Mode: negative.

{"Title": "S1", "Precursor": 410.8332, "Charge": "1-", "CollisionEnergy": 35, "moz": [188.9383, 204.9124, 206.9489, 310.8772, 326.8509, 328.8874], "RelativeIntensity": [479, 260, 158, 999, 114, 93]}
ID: Reads as inorganic or metal-containing ion. Confidence 0.80. Elutes at 17.2 min.

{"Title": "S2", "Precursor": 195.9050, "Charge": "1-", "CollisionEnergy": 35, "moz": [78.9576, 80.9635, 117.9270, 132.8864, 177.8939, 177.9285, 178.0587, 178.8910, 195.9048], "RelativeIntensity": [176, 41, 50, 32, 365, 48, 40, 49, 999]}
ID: Reads as inorganic or metal-containing ion. Confidence 0.80. Elutes at 13.2 min.

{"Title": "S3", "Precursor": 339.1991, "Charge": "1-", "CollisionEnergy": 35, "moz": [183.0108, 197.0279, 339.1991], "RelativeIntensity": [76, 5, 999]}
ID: C19H31O3S-; most likely C19H32O3S as [M-H]-. No structure assigned. Elutes at 1.5 min.

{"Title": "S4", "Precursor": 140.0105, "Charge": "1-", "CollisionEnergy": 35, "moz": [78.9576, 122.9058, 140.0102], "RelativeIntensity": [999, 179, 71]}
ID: Reads as inorganic or metal-containing ion. Confidence 0.65. Elutes at 9.4 min.

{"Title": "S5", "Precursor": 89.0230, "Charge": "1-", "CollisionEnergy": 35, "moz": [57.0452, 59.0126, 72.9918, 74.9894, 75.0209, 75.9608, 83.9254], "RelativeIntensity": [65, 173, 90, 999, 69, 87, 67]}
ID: Mass differences fit CH2O to 59.0126. No formula scored well. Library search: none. Elutes at 12.0 min.

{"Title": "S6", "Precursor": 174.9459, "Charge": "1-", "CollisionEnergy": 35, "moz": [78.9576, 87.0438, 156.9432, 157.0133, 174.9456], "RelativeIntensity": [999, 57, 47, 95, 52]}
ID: Reads as inorganic or metal-containing ion. Confidence 0.80. Elutes at 11.1 min.

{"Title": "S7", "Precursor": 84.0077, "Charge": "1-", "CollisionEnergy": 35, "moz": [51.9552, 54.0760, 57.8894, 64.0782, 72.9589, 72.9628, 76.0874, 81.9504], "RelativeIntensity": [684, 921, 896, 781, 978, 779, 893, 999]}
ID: Reads as inorganic or metal-containing ion. Confidence 0.65. Elutes at 3.5 min.

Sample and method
Sample origin: Mus musculus
Acquired on: Thermo Q Exactive Orbitrap
Health: normal pregnancy (euglycemic)
Time: embryonic day 10
Material: fetal brain
Genotype: wild type dam
Treatment: 13C-glucose infusion of dam for 3 hours
Sample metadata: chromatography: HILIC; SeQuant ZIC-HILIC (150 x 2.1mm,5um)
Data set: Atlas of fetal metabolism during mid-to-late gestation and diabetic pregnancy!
